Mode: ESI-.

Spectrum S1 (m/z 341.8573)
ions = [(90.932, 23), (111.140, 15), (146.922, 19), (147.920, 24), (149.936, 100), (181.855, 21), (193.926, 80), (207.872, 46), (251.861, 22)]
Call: Reads as inorganic or metal-containing ion. Elutes at 6.4 min. Energy setting: 21.5.

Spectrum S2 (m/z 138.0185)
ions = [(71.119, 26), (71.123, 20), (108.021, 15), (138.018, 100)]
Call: Reads as inorganic or metal-containing ion. A better scan would help confirm this. Elutes at 6.3 min. Energy setting: 21.5.

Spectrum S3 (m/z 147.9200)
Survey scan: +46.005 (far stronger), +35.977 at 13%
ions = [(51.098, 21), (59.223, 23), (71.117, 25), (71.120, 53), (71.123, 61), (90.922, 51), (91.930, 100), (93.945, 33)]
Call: Reads as inorganic or metal-containing ion. A better scan would help confirm this. Elutes at 6.5 min. Energy setting: 21.5.

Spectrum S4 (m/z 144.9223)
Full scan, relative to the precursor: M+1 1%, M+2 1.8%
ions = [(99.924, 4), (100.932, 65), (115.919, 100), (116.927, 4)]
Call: Reads as inorganic or metal-containing ion. Elutes at 6.4 min. Energy setting: 21.5.

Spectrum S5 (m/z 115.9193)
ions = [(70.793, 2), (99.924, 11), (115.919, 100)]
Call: Reads as inorganic or metal-containing ion. A better scan would help confirm this. Elutes at 6.4 min. Energy setting: 21.5.

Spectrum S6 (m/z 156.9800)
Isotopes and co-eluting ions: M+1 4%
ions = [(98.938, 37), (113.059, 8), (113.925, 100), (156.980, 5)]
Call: Reads as inorganic or metal-containing ion. Elutes at 6.4 min. Energy setting: 21.5.

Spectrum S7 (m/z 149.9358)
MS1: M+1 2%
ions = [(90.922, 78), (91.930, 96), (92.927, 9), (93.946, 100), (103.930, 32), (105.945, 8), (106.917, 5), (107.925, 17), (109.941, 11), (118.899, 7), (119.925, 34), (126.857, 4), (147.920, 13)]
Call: Reads as inorganic or metal-containing ion. Elutes at 6.3 min. Energy setting: 21.5.

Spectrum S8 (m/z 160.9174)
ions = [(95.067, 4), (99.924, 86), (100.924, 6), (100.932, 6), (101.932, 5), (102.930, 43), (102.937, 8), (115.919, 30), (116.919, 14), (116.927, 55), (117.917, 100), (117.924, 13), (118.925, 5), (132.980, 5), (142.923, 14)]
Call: Reads as inorganic or metal-containing ion. The spectrum may be mixed. Elutes at 6.4 min. Energy setting: 21.5.

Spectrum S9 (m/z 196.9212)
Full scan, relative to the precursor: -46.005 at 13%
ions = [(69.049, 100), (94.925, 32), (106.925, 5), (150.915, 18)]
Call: Reads as inorganic or metal-containing ion. A better scan would help confirm this. Elutes at 6.5 min. Energy setting: 21.5.

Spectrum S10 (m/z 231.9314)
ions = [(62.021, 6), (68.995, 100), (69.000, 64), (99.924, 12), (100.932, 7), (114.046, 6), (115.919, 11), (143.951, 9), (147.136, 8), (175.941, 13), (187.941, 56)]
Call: Reads as inorganic or metal-containing ion. Elutes at 6.4 min. Energy setting: 21.5.

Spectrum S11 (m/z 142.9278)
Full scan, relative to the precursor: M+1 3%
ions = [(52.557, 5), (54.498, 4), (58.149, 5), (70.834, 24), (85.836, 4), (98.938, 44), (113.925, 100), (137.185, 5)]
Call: Reads as inorganic or metal-containing ion. A better scan would help confirm this. Elutes at 6.4 min. Energy setting: 21.5.

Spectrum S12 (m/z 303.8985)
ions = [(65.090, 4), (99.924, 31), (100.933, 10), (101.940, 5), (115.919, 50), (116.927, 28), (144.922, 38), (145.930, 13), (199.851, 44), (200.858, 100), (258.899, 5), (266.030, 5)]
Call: Reads as inorganic or metal-containing ion. Elutes at 6.4 min. Energy setting: 21.5.

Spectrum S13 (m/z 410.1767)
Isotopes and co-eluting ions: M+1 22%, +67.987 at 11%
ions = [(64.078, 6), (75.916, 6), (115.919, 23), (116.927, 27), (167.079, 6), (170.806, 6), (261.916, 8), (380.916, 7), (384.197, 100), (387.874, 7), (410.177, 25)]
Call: Reads as iron adduct ion (FeC17H37NO4Cl-). Elutes at 6.4 min. Energy setting: 21.5.

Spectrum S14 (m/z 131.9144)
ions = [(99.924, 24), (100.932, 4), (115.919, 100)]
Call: Reads as inorganic or metal-containing ion. A better scan would help confirm this. Elutes at 6.4 min. Energy setting: 21.5.

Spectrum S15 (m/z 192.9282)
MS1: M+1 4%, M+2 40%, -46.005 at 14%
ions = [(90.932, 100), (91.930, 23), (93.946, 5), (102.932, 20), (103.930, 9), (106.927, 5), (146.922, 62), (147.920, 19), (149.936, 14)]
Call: Reads as inorganic or metal-containing ion. Elutes at 6.4 min. Energy setting: 21.5.

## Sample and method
Organism or sample type: Solanum lycopersicum
MS platform: Thermo Q Exactive Plus Orbitrap
Study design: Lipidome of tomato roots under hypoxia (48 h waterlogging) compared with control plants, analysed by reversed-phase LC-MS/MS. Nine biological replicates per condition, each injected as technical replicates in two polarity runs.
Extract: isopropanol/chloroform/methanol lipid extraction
Treatment: control (no waterlogging)
Method: C30 reversed phase, negative mode
Material: roots
Strain: Moneymaker
Title: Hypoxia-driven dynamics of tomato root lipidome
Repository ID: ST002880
